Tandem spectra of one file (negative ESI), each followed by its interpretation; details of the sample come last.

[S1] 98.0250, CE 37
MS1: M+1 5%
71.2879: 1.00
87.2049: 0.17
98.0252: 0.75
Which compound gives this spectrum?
Ion formula probably C4H4NO2-. This ion alone may not settle the call. Much of the strong signal is not assigned to this ion. RT 21.2 min.

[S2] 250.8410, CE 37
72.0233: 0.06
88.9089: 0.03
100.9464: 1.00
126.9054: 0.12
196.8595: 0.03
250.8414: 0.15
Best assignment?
Likely inorganic or metal-containing ion. Estimated probability 0.65. RT 21.2 min.

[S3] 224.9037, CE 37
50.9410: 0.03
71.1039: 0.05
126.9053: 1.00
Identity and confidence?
Likely inorganic or metal-containing ion. Estimated probability 0.65. RT 21.2 min.

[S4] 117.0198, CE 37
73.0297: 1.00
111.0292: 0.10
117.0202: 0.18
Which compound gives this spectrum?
The ion is C4H5O4-. A better scan would help confirm this. Estimated probability 0.98. The spectrum may be mixed. RT 21.1 min.
Annotated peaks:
73.0297 C3H5O2- loss of CO2
117.0202 C4H5O4- precursor

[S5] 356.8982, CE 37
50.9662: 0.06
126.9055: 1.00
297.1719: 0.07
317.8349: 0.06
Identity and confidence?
Likely inorganic or metal-containing ion. Estimated probability 0.65. RT 21.2 min.

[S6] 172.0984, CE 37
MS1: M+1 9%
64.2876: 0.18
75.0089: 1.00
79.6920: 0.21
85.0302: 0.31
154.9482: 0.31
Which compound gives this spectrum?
C8H14NO3-; most likely C8H15NO3 as [M-H]-. No structure assigned. Estimated probability 0.88. RT 21.2 min.
Annotated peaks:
75.0089 C2H3O3- loss of C6H11N
85.0302 C4H5O2- loss of C4H9NO

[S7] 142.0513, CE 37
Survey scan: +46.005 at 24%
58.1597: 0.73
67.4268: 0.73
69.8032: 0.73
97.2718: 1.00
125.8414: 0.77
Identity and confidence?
The ion is C6H8NO3-. A better scan would help confirm this. Much of the strong signal is not assigned to this ion. RT 21.1 min.

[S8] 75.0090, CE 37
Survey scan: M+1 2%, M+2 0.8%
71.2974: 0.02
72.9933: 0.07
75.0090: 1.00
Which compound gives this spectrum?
The ion is C2H3O3-. A better scan would help confirm this. RT 21.1 min.

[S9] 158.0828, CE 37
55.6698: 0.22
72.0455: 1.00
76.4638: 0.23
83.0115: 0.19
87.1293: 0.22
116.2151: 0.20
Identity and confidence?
The ion is C7H12NO3-. A better scan would help confirm this. Much of the strong signal is not assigned to this ion. RT 21.0 min.

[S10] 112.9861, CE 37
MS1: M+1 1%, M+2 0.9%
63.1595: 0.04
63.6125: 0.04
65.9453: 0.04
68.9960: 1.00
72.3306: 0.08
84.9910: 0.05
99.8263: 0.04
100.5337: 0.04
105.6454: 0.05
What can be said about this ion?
[M-H]- of C2HF3O2; a weak lead is Trifluoroacetic acid, O=C(O)C(F)(F)F or something close to it. Estimated probability 0.52. RT 21.0 min.
Annotated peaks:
68.9960 CF3- loss of CO2
84.9910 CF3O- loss of CO
Possible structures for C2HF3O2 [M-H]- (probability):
Trifluoroacetic acid, O=C(O)C(F)(F)F (48%)
none of these (52%)

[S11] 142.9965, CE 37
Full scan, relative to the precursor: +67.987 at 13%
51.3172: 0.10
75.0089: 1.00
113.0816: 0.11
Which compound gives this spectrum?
Ion formula probably C3H4NaO5-. This ion alone may not settle the call. Estimated probability 0.54. RT 21.1 min.
Annotated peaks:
75.0089 C2H3O3- loss of CHNaO2

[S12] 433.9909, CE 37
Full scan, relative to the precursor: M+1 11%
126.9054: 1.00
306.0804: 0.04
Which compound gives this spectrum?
Likely inorganic or metal-containing ion. Estimated probability 0.65. RT 21.1 min.

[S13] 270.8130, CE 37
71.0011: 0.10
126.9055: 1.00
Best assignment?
Likely inorganic or metal-containing ion. Estimated probability 0.65. RT 21.2 min.

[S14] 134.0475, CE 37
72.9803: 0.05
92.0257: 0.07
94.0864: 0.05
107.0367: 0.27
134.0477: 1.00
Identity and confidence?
[M-H]- of C5H5N5; a weak lead is Adenine, Nc1nc[nH]c2ncnc1-2 or something close to it. Estimated probability 0.65. RT 21.1 min.
Annotated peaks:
92.0257 C4H2N3- loss of CH2N2
107.0367 C4H3N4- loss of HCN
134.0477 C5H4N5- precursor
Possible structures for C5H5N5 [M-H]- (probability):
Adenine, Nc1nc[nH]c2ncnc1-2 (34%)
3H-imidazo[4,5-b]pyrazin-5-amine, Nc1cnc2nc[nH]c2n1 (5%)
2-Aminopurine, Nc1ncc2[nH]cnc2n1 (5%)
4-amino-1H-imidazole-5-carboximidoyl isocyanide, [C-]#[N+]C(=N)c1[nH]cnc1N (4%)
none of these (52%)

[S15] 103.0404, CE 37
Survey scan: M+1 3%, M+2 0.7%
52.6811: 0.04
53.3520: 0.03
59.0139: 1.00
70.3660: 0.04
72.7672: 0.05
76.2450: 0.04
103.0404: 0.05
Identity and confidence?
The ion is C4H7O3-. A better scan would help confirm this. Estimated probability 0.98. RT 21.2 min.
Annotated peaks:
59.0139 C2H3O2- loss of C2H4O
103.0404 C4H7O3- precursor

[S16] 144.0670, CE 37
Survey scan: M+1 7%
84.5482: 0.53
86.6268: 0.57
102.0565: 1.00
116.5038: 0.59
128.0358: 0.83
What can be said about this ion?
C6H10NO3-; most likely C6H11NO3 as [M-H]-. No structure assigned. Estimated probability 0.96. RT 21.0 min.
Annotated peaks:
102.0565 C4H8NO2- loss of C2H2O
128.0358 C5H6NO3- loss of CH4
Possible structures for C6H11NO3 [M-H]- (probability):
4-acetamidobutanoate, CC(=O)NCCCC(=O)O (8%)
2-acetamidobutanoic acid, CCC(NC(C)=O)C(=O)O (7%)
none of these (85%)

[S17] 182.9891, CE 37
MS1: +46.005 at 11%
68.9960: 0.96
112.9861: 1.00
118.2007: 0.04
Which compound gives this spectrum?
The ion is C3HF6O2-. A better scan would help confirm this. Estimated probability 0.93. RT 21.1 min.
Annotated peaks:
68.9960 CF3-
112.9861 C2F3O2- loss of CHF3

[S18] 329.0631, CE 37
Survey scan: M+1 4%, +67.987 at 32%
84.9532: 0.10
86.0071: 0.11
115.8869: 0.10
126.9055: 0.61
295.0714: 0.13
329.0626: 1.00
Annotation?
Likely inorganic or metal-containing ion. Estimated probability 0.65. RT 21.2 min.

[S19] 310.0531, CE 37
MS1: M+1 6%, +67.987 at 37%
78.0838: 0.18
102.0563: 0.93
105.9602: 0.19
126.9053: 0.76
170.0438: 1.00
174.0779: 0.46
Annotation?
No annotation. RT 21.0 min.

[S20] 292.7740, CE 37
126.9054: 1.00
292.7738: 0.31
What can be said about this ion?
Likely inorganic or metal-containing ion. Estimated probability 0.65. RT 21.1 min.

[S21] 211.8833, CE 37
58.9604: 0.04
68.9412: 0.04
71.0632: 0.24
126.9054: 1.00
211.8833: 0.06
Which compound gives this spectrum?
Likely inorganic or metal-containing ion. Estimated probability 0.65. RT 21.2 min.

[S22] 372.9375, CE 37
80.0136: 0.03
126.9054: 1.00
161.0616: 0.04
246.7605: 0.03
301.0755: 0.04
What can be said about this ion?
Likely inorganic or metal-containing ion. Estimated probability 0.65. RT 21.2 min.

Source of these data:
Organism: Mus musculus
Acquired on: Thermo Q Exactive Plus Orbitrap
Run details: genotype: wild type; material: primary hepatocytes; treatment: 5 mM glutamine resupply after glutamine-free medium; time: 60 min after glutamine; chromatography: Other; HILICpak VT50 2D column (150 mm x 2.0 mm, 5 µm particle size, Shodex, Japan)
Dataset: GLS2KO vs WT mouse hepatocytes
Accession: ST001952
